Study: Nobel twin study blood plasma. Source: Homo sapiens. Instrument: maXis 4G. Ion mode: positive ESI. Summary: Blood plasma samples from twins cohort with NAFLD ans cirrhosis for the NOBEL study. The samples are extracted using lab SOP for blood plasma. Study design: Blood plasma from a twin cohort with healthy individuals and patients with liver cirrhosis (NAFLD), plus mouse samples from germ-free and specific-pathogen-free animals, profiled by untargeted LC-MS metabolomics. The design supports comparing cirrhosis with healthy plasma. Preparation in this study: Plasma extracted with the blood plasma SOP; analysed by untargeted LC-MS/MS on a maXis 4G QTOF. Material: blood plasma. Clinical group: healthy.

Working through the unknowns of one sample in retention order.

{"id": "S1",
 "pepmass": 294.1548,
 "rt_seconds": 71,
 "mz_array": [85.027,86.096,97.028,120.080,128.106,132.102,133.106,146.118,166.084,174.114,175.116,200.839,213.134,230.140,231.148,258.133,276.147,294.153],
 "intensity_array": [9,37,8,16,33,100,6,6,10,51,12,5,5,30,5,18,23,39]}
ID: Ion formula C12H24NO7+; adduct and structure open. A better scan would help confirm this.

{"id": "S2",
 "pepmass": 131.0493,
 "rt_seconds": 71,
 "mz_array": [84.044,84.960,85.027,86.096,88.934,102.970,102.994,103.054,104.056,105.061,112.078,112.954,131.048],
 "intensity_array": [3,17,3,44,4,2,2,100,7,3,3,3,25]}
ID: Losses from the precursor: CO to 103.054. Small ions: 103.054 C8H7+.

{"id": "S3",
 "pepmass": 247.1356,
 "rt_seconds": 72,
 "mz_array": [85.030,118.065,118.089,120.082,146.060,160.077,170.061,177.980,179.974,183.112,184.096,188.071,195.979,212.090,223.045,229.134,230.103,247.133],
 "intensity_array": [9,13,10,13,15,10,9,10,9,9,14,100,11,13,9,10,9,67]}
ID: Not annotated.

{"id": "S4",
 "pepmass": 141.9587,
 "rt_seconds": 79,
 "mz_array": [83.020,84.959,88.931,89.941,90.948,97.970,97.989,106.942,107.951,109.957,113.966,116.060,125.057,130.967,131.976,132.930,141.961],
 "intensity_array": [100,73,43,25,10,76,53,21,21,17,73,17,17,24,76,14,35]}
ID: Reads as inorganic or metal-containing ion.

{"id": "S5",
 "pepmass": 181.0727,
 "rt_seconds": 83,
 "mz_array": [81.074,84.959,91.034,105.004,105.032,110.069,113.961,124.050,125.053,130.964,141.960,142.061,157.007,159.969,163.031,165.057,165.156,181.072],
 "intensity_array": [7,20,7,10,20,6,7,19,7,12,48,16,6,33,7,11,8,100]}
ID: Ion formula C7H9N4O2+; adduct and structure open. A better scan would help confirm this.

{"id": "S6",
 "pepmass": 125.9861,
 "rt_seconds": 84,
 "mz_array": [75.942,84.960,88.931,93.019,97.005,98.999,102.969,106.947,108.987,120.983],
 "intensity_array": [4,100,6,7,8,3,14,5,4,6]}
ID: Reads as inorganic or metal-containing ion.

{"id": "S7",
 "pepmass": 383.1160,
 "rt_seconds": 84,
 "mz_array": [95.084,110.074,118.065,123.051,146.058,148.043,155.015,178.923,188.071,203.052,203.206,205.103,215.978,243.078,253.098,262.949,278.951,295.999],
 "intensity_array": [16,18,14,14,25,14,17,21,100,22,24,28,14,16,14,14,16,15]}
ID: Candidate ion formulas, none certain: C18H21ClFN2O4+, score 0.18. Losses from the precursor: C6H12O6 to 203.052. Small ions: 118.065 C8H8N+.

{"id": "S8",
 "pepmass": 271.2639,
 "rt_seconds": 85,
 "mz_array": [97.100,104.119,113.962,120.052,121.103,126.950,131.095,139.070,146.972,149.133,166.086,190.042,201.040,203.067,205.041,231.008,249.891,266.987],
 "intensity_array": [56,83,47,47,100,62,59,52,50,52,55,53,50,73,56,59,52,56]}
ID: No confident match or formula.

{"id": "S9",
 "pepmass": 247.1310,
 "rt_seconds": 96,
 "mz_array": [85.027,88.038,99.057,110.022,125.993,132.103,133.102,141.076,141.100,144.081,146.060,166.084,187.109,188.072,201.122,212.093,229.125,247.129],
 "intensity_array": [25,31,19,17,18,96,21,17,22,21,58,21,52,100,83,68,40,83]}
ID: No confident match or formula.

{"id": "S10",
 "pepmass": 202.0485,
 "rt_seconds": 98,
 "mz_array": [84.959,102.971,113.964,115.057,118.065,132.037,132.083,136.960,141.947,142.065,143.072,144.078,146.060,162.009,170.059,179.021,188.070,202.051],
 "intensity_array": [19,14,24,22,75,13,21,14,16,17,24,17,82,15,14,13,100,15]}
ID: Ion formula probably C9H9NNaO3+. Another ion of the same compound would help confirm this. Much of the strong signal is not assigned to this ion.

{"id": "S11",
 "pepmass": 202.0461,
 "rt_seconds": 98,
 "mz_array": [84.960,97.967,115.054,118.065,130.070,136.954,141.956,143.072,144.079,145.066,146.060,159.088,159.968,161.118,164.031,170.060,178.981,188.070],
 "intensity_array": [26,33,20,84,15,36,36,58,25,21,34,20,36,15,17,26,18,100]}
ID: No annotation.

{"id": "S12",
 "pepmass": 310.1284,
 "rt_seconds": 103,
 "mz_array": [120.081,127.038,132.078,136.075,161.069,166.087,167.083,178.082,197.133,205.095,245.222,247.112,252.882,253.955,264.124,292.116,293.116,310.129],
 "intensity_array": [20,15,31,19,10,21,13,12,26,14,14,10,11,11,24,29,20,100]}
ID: Ion formula probably C15H20NO6+.

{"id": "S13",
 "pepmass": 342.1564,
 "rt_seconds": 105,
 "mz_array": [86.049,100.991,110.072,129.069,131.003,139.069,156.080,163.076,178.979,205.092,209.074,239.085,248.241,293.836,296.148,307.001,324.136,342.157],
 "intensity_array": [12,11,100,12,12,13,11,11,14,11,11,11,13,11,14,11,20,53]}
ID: Ion formula C17H20N5O3+; adduct and structure open.

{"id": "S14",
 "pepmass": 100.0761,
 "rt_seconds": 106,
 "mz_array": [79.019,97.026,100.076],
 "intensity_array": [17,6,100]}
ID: Ion formula probably C5H10NO+. Another ion of the same compound would help confirm this.

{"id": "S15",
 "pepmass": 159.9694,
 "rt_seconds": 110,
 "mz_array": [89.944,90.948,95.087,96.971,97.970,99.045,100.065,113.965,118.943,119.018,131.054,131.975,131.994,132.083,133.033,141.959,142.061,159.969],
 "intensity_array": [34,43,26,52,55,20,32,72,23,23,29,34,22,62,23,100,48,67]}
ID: Ion formula probably C4H2NO4S+. A better scan would help confirm this.
